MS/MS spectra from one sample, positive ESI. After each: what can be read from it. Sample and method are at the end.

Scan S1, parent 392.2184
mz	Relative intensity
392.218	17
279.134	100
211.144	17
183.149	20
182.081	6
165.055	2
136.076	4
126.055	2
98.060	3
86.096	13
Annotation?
Tentatively Ile-Pro-Tyr, CCC(C)C(N)C(=O)N1CCCC1C(=O)NC(Cc1ccc(O)cc1)C(=O)O or a related isomer (C20H29N3O5, [M+H]+). It comes off at 120 s.
Annotated peaks: 86.096 = C5H12N+; 136.076 = C8H10NO+; 182.081 = C9H12NO3+; 183.149 = C10H19N2O+; 211.144 = C11H19N2O2+; 279.134 = C14H19N2O4+; 392.218 = precursor
Ranked candidates for C20H29N3O5 [M+H]+: 0.19 Ile-Pro-Tyr, CCC(C)C(N)C(=O)N1CCCC1C(=O)NC(Cc1ccc(O)cc1)C(=O)O; 0.18 Leu-Pro-Tyr, CC(C)CC(N)C(=O)N1CCCC1C(=O)NC(Cc1ccc(O)cc1)C(=O)O; 0.63 other

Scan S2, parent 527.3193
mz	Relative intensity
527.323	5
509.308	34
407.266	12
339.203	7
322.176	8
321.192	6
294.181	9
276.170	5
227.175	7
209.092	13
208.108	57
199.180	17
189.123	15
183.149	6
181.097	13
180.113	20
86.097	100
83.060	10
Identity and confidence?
C24H43N6O7+; most likely C24H42N6O7 as [M+H]+. No structure assigned. It comes off at 120 s.
Annotated peaks: 83.060 = C4H7N2+; 86.097 = C5H12N+; 180.113 = C9H14N3O+; 181.097 = C9H13N2O2+; 183.149 = C10H19N2O+; 189.123 = C8H17N2O3+; 199.180 = C11H23N2O+; 208.108 = C10H14N3O2+; 209.092 = C10H13N2O3+; 227.175 = C12H23N2O2+; 276.170 = C15H22N3O2+; 294.181 = C15H24N3O3+; 322.176 = C16H24N3O4+; 339.203 = C16H27N4O4+; 407.266 = C21H35N4O4+; 509.308 = C24H41N6O6+; 527.323 = precursor

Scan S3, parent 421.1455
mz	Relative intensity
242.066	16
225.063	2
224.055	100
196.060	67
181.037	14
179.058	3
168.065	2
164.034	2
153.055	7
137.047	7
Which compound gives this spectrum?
[M+NH4]+ of C16H21NO11; probably COc1ccc2c(c1OC)OC(OC1OC(CO)C(O)C(O)C1O)C(=O)N2O or a near isomer. It comes off at 120 s.
Annotated peaks: 153.055 = C8H9O3+; 181.037 = C8H7NO4+•; 196.060 = C9H10NO4+; 224.055 = C10H10NO5+; 242.066 = C10H12NO6+
Ranked candidates for C16H21NO11 [M+NH4]+: 0.72 COc1ccc2c(c1OC)OC(OC1OC(CO)C(O)C(O)C1O)C(=O)N2O; 0.28 other

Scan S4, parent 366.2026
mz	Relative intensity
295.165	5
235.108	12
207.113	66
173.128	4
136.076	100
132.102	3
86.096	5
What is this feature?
Tentatively Ala-Tyr-Leu, CC(C)CC(NC(=O)C(Cc1ccc(O)cc1)NC(=O)C(C)N)C(=O)O or a related isomer (C18H27N3O5, [M+H]+). It comes off at 121 s.
Annotated peaks: 86.096 = C5H12N+; 136.076 = C8H10NO+; 207.113 = C11H15N2O2+; 235.108 = C12H15N2O3+; 295.165 = C15H23N2O4+

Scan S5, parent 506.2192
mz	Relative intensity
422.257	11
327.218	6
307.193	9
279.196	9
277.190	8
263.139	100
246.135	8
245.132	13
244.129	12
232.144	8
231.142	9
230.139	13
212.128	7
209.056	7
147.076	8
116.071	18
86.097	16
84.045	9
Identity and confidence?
Fragments with one fitting formula: 147.076 C5H11N2O3+, 116.071 C5H10NO2+, 86.097 C5H12N+, 84.045 C4H6NO+. Often a marker: 86.097 (leucine or isoleucine immonium); isomers are possible. It comes off at 124 s.

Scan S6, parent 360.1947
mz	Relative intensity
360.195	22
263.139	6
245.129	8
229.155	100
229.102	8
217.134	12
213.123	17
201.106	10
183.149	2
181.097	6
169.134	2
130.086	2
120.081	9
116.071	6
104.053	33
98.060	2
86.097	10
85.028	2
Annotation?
C16H30N3O4S+; most likely C16H29N3O4S as [M+H]+. No structure assigned. It comes off at 125 s.
Annotated peaks: 86.097 = C5H12N+; 104.053 = C4H10NS+; 116.071 = C5H10NO2+; 120.081 = C8H10N+; 181.097 = C9H13N2O2+; 201.106 = C9H17N2OS+; 213.123 = C10H17N2O3+; 217.134 = C13H17N2O+; 229.155 = C11H21N2O3+; 245.129 = C14H17N2O2+; 263.139 = C14H19N2O3+; 360.195 = precursor
Ranked candidates for C16H29N3O4S [M+H]+: 0.14 Met-Pro-Ile, CCC(C)C(NC(=O)C1CCCN1C(=O)C(N)CCSC)C(=O)O; 0.14 Met-Pro-Leu, CSCCC(N)C(=O)N1CCCC1C(=O)NC(CC(C)C)C(=O)O; 0.72 other

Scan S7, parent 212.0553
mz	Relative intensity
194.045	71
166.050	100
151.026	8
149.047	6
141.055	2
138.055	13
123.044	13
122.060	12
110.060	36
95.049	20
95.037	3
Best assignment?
Likely DIMBOA, COc1ccc2c(c1)OC(O)C(=O)N2O (C9H9NO5, [M+H]+). It comes off at 126 s.
Annotated peaks: 95.049 = C6H7O+; 110.060 = C6H8NO+; 122.060 = C7H8NO+; 123.044 = C7H7O2+; 138.055 = C7H8NO2+; 166.050 = C8H8NO3+; 194.045 = C9H8NO4+
Ranked candidates for C9H9NO5 [M+H]+: 0.80 DIMBOA, COc1ccc2c(c1)OC(O)C(=O)N2O; 0.20 other

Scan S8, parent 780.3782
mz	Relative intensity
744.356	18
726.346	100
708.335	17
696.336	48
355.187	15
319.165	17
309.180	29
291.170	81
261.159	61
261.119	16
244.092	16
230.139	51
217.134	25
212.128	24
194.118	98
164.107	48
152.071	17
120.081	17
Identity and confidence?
Mass differences fit 2 H2O to 744.356, 3 H2O to 726.346. Fragments with one fitting formula: 120.081 C8H10N+. Often a marker: 120.081 (phenylalanine immonium); isomers are possible. It comes off at 127 s.

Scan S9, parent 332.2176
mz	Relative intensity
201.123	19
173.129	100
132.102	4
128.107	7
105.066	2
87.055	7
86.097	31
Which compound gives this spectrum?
Tentatively Ser-Ile-Leu, CCC(C)C(NC(=O)C(N)CO)C(=O)NC(CC(C)C)C(=O)O or a related isomer (C15H29N3O5, [M+H]+). Class: Carboxylic acids and derivatives. It comes off at 130 s.
Annotated peaks: 86.097 = C5H12N+; 87.055 = C3H7N2O+; 128.107 = C7H14NO+; 132.102 = C6H14NO2+; 173.129 = C8H17N2O2+; 201.123 = C9H17N2O3+
Ranked candidates for C15H29N3O5 [M+H]+: 0.16 Ser-Ile-Ile, CCC(C)C(NC(=O)C(NC(=O)C(N)CO)C(C)CC)C(=O)O; 0.10 Ser-Ile-Leu, CCC(C)C(NC(=O)C(N)CO)C(=O)NC(CC(C)C)C(=O)O; 0.04 Ser-Leu-Leu, CC(C)CC(NC(=O)C(CC(C)C)NC(=O)C(N)CO)C(=O)O; 0.04 Ser-Leu-Ile, CCC(C)C(NC(=O)C(CC(C)C)NC(=O)C(N)CO)C(=O)O; 0.66 other

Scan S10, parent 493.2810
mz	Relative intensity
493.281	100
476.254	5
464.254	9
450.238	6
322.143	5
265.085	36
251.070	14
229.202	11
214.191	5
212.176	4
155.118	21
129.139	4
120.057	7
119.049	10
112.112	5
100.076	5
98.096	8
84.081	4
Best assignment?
Tentatively O=C1C2c3cc(ccc3OC2c2ccc(O)cc2)C2CC(O)=NCCCN1CCCCNCCCN2 or a related isomer (C28H36N4O4, [M+H]+). It comes off at 130 s.
Annotated peaks: 84.081 = C5H10N+; 98.096 = C6H12N+; 100.076 = C5H10NO+; 112.112 = C7H14N+; 119.049 = C8H7O+; 120.057 = C8H8O+•; 129.139 = C7H17N2+; 155.118 = C8H15N2O+; 212.176 = C11H22N3O+; 214.191 = C11H24N3O+; 229.202 = C11H25N4O+; 251.070 = C16H11O3+; 265.085 = C17H13O3+; 322.143 = C20H20NO3+; 450.238 = C26H32N3O4+; 464.254 = C27H34N3O4+; 476.254 = C28H34N3O4+; 493.281 = precursor
Ranked candidates for C28H36N4O4 [M+H]+: 0.35 O=C1C2c3cc(ccc3OC2c2ccc(O)cc2)C2CC(O)=NCCCN1CCCCNCCCN2; 0.12 O=C1CC2NCCCNCCCCN(CCCN1)C(=O)C=Cc1ccc(O)c(c1)Oc1ccc2cc1; 0.11 O=C1CC2NCCCNCCCCN(CCCN1)C(=O)C1c3c(cccc32)OC1c1ccc(O)cc1; 0.06 O=C1CC2NCCCCNCCCN(CCCN1)C(=O)C1c3cc2ccc3OC1c1ccc(O)cc1; 0.36 other

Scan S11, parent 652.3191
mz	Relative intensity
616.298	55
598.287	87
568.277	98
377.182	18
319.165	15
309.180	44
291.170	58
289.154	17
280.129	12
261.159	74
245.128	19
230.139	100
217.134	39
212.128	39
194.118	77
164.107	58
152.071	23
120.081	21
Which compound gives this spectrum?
C30H46N5O11+; most likely C30H45N5O11 as [M+H]+. No structure assigned. It comes off at 130 s.
Annotated peaks: 120.081 = C8H10N+; 152.071 = C8H10NO2+; 164.107 = C10H14NO+; 194.118 = C11H16NO2+; 212.128 = C11H18NO3+; 217.134 = C13H17N2O+; 245.128 = C14H17N2O2+; 261.159 = C15H21N2O2+; 280.129 = C13H18N3O4+; 289.154 = C16H21N2O3+; 291.170 = C16H23N2O3+; 309.180 = C16H25N2O4+; 319.165 = C17H23N2O4+; 598.287 = C30H40N5O8+; 616.298 = C30H42N5O9+

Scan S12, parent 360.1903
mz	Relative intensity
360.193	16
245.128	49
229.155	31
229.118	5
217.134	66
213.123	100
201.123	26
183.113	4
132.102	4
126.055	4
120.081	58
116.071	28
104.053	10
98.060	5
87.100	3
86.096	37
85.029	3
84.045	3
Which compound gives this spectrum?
[M+H]+ of C19H25N3O4; probably Phe-Pro-Pro, NC(Cc1ccccc1)C(=O)N1CCCC1C(=O)N1CCCC1C(=O)O or a near isomer. It comes off at 131 s.
Annotated peaks: 86.096 = C5H12N+; 98.060 = C5H8NO+; 116.071 = C5H10NO2+; 120.081 = C8H10N+; 201.123 = C9H17N2O3+; 213.123 = C10H17N2O3+; 217.134 = C13H17N2O+; 229.118 = C10H17N2O4+; 229.155 = C11H21N2O3+; 245.128 = C14H17N2O2+; 360.193 = precursor
Ranked candidates for C19H25N3O4 [M+H]+: 0.72 Phe-Pro-Pro, NC(Cc1ccccc1)C(=O)N1CCCC1C(=O)N1CCCC1C(=O)O; 0.28 other

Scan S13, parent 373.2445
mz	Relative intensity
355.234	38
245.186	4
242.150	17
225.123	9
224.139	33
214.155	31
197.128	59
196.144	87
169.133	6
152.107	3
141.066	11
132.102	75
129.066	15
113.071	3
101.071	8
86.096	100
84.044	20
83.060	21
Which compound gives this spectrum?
Tentatively Gln-Leu-Ile, CCC(C)C(NC(=O)C(CC(C)C)NC(=O)C(N)CCC(N)=O)C(=O)O or a related isomer (C17H32N4O5, [M+H]+). It comes off at 131 s.
Annotated peaks: 83.060 = C4H7N2+; 84.044 = C4H6NO+; 86.096 = C5H12N+; 101.071 = C4H9N2O+; 129.066 = C5H9N2O2+; 132.102 = C6H14NO2+; 141.066 = C6H9N2O2+; 169.133 = C9H17N2O+; 196.144 = C10H18N3O+; 197.128 = C10H17N2O2+; 214.155 = C10H20N3O2+; 224.139 = C11H18N3O2+; 225.123 = C11H17N2O3+; 242.150 = C11H20N3O3+; 245.186 = C12H25N2O3+; 355.234 = C17H31N4O4+
Ranked candidates for C17H32N4O5 [M+H]+: 0.13 Gln-Ile-Leu, CCC(C)C(NC(=O)C(N)CCC(N)=O)C(=O)NC(CC(C)C)C(=O)O; 0.12 Gln-Leu-Leu, CC(C)CC(NC(=O)C(CC(C)C)NC(=O)C(N)CCC(N)=O)C(=O)O; 0.08 Gln-Leu-Ile, CCC(C)C(NC(=O)C(CC(C)C)NC(=O)C(N)CCC(N)=O)C(=O)O; 0.06 Gln-Ile-Ile, CCC(C)C(NC(=O)C(NC(=O)C(N)CCC(N)=O)C(C)CC)C(=O)O; 0.61 other

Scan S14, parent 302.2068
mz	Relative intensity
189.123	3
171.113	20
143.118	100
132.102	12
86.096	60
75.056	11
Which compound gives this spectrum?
Tentatively Gly-Leu-Ile, CCC(C)C(NC(=O)C(CC(C)C)NC(=O)CN)C(=O)O or a related isomer (C14H27N3O4, [M+H]+). It comes off at 131 s.
Annotated peaks: 75.056 = C2H7N2O+; 86.096 = C5H12N+; 132.102 = C6H14NO2+; 143.118 = C7H15N2O+; 171.113 = C8H15N2O2+
Ranked candidates for C14H27N3O4 [M+H]+: 0.17 Gly-Ile-Ile, CCC(C)C(NC(=O)C(NC(=O)CN)C(C)CC)C(=O)O; 0.05 Gly-Leu-Ile, CCC(C)C(NC(=O)C(CC(C)C)NC(=O)CN)C(=O)O; 0.04 Gly-Ile-Leu, CCC(C)C(NC(=O)CN)C(=O)NC(CC(C)C)C(=O)O; 0.74 other

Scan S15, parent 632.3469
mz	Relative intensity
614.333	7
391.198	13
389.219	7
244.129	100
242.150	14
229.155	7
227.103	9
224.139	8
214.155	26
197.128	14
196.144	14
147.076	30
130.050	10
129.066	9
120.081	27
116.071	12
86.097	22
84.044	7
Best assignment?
Fragments with one fitting formula: 147.076 C5H11N2O3+, 130.050 C5H8NO3+, 129.066 C5H9N2O2+, 120.081 C8H10N+, 116.071 C5H10NO2+, 86.097 C5H12N+, 84.044 C4H6NO+. Often a marker: 120.081 (phenylalanine immonium), 86.097 (leucine or isoleucine immonium); isomers are possible. It comes off at 135 s.

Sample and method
Sample origin: Zea mays
Instrument: Q-Exactive
Preparation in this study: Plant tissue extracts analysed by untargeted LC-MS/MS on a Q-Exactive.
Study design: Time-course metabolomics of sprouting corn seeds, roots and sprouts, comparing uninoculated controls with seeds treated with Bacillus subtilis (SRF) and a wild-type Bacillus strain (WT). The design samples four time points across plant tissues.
Sample: time: time point T4; material: seed; treatment: uninoculated control
Study: Corn Time Laps II
Keywords: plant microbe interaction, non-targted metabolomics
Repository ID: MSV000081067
